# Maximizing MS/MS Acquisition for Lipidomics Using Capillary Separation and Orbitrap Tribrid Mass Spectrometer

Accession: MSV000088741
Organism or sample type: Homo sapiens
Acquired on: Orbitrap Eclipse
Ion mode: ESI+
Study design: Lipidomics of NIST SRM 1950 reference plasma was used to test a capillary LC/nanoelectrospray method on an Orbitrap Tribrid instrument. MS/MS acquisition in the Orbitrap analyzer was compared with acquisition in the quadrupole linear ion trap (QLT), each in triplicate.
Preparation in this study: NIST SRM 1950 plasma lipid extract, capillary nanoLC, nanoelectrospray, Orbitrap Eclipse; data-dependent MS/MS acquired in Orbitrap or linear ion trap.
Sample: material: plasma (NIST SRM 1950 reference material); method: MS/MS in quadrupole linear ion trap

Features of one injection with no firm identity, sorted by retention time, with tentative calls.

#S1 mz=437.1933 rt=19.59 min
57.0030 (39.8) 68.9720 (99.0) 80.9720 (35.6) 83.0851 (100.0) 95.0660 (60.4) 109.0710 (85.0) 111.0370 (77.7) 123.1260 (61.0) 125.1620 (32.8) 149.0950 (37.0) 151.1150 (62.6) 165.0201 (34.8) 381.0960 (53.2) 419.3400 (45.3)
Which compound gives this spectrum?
Best ion formula, uncertain: C24H30NaO6+.

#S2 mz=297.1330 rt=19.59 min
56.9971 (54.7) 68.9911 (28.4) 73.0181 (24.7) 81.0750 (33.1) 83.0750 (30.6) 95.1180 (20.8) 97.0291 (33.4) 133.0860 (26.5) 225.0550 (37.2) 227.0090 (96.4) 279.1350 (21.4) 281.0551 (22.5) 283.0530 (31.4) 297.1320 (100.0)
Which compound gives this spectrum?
No confident formula. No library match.

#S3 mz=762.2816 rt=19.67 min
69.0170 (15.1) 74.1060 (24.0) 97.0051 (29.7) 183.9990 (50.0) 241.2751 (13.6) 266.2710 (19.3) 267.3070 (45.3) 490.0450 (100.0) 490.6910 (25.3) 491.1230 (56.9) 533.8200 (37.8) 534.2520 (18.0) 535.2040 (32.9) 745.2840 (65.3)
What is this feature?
Best ion formula, uncertain: C33H48NO19+.
Peaks: 183.9990 C7H4O6+•; 490.0450 C17H16NO16+; 491.1230 C16H27O17+; 534.2520 C24H40NO12+; 535.2040 C26H33NO11+•

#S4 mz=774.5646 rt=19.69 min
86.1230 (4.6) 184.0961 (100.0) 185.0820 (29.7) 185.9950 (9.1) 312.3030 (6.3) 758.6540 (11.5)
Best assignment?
A weak lead: PC 34:2;O, C42H80NO9P, [M+H]+.
Peaks: 184.0961 C9H14NO3+; 185.0820 C12H11NO+•; 185.9950 C6H5NO4P+

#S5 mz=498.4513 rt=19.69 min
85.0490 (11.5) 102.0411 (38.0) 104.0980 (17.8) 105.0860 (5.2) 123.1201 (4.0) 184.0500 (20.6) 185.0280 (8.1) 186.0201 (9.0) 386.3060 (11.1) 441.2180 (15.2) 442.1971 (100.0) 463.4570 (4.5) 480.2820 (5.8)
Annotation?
Best ion formula, uncertain: C30H60NO4+. Much of the strong signal is not assigned to this ion.

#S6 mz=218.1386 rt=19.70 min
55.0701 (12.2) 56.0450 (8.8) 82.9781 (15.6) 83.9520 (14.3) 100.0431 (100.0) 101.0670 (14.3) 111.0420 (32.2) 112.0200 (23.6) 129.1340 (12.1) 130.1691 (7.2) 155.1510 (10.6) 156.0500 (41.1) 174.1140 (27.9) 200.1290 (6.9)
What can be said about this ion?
Best ion formula, uncertain: C10H20NO4+. Much of the strong signal is not assigned to this ion.

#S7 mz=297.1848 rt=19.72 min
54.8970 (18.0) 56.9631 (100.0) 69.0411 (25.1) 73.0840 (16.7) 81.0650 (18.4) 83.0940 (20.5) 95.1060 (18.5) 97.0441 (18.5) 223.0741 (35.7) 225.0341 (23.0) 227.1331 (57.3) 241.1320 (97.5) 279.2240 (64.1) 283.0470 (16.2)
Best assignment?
No confident formula. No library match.

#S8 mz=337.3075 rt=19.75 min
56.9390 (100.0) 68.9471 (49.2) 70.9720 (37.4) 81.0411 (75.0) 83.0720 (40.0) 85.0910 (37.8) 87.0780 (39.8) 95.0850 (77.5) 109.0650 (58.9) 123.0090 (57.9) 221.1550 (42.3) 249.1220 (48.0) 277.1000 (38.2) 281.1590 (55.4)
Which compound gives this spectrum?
No confident formula. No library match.

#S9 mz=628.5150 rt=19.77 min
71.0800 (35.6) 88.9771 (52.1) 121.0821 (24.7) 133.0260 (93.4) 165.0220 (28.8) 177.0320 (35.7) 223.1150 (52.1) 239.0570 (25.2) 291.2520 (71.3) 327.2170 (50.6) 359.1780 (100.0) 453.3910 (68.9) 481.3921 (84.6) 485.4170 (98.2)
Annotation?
No confident formula. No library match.

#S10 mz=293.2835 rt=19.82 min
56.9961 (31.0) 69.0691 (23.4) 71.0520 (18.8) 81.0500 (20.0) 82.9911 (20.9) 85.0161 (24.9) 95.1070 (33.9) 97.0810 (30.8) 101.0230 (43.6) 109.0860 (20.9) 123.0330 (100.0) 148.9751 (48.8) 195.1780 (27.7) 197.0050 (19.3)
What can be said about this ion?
No confident formula. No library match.

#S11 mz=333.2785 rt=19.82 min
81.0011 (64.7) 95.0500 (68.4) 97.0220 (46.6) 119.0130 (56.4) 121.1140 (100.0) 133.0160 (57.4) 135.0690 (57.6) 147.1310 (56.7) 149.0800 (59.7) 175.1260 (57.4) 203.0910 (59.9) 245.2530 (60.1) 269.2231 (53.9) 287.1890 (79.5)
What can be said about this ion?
Best ion formula, uncertain: C22H37O2+. Much of the strong signal is not assigned to this ion.

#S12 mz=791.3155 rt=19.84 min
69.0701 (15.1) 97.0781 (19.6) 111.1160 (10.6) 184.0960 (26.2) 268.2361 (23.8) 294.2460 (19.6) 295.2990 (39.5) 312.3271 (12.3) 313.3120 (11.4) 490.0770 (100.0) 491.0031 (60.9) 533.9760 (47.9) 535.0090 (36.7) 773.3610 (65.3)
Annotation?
No confident formula. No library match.

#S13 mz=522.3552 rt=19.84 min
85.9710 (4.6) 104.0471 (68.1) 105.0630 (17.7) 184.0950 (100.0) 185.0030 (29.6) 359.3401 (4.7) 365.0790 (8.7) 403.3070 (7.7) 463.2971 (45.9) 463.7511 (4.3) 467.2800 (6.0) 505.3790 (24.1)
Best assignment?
Best ion formula, uncertain: C26H53NO7P+. This scan alone may not settle the call.

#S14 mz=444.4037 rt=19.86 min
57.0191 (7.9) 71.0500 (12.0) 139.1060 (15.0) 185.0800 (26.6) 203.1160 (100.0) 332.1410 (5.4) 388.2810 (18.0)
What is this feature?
Best ion formula, uncertain: C26H54NO4+. This scan alone may not settle the call.

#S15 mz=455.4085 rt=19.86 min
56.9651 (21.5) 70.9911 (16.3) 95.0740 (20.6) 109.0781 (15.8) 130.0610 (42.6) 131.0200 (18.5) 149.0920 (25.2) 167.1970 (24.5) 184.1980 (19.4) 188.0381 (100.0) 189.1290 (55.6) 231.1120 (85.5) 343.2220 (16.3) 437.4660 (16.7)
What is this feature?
No confident formula. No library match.

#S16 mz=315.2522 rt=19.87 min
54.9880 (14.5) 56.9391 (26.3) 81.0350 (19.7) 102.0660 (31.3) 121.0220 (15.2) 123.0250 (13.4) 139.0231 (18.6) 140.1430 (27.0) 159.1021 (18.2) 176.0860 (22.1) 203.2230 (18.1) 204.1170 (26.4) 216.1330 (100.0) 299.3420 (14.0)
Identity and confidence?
No confident formula. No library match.

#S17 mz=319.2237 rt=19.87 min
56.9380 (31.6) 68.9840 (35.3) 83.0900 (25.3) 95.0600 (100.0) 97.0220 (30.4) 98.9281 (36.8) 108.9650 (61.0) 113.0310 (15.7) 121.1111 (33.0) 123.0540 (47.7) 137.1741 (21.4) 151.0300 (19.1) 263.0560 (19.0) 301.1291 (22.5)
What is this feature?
No confident formula. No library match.

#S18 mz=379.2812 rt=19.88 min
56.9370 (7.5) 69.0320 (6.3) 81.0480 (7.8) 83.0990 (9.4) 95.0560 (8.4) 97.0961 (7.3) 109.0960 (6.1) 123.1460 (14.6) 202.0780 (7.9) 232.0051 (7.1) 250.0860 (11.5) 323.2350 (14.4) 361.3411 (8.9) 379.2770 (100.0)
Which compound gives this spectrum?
No confident formula. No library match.

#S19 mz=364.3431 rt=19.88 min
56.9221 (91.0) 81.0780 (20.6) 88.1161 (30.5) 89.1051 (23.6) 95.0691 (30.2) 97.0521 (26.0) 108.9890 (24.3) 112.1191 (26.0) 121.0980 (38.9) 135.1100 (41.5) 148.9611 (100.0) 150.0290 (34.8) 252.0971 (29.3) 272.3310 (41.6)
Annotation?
No confident formula. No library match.

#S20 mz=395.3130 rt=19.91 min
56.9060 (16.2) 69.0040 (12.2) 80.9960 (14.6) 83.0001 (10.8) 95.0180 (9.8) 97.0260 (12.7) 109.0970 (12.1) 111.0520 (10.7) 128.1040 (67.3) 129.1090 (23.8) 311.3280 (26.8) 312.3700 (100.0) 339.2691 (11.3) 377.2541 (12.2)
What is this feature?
No confident formula. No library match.

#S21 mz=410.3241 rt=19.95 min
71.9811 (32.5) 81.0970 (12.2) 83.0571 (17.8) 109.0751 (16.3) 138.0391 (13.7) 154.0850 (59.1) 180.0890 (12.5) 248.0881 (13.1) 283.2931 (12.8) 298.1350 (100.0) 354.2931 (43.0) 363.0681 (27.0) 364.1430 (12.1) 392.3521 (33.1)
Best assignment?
No confident formula. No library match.

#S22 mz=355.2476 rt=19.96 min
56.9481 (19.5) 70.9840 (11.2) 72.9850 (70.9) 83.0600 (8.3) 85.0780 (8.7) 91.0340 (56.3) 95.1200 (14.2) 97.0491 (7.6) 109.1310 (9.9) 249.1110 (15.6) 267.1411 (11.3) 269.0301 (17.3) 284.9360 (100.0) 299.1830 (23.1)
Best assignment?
Precursor loses C4H8 to 299.1830. No confident formula. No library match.

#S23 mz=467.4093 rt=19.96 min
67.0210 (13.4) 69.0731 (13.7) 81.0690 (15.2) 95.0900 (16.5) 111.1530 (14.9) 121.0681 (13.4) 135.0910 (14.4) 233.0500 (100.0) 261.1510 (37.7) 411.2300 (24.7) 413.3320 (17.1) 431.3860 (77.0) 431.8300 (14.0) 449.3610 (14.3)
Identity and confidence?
Precursor loses 2 H2O to 431.3860. No confident formula. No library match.

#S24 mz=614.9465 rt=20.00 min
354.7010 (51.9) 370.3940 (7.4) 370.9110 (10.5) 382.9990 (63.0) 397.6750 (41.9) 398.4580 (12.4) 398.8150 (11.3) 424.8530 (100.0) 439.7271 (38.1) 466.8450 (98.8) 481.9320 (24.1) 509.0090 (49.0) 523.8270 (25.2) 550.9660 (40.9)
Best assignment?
Reads as inorganic or metal-containing ion.

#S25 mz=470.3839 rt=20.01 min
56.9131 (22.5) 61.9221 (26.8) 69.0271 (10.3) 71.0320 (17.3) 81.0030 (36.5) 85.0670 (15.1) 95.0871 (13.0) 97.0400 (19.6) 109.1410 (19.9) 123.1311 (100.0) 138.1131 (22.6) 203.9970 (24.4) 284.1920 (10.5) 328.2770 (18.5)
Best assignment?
Best ion formula, uncertain: C27H52NO5+. This ion alone may not settle the call. Much of the strong signal is not assigned to this ion.

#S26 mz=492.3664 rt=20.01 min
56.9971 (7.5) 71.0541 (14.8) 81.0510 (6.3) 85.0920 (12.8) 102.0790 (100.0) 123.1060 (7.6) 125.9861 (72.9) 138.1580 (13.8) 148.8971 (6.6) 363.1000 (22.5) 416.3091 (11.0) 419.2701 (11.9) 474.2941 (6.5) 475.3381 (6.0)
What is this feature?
No confident formula. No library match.

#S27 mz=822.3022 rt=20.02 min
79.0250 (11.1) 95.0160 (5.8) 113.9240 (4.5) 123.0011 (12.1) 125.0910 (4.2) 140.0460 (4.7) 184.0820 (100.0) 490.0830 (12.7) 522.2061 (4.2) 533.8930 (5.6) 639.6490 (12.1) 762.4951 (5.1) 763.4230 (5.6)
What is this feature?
Best ion formula, uncertain: C35H52NO21+. This ion alone may not settle the call.

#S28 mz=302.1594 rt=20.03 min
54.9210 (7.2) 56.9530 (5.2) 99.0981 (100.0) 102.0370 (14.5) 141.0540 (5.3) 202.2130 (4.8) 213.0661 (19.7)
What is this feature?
Best ion formula, uncertain: C14H24NO6+. This scan alone may not settle the call. Much of the strong signal is not assigned to this ion.

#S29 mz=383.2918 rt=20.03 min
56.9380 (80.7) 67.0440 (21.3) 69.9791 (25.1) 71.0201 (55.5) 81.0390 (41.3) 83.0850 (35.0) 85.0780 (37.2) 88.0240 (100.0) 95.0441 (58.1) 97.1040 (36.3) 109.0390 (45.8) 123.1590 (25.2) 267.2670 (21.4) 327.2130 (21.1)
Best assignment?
No confident formula. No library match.
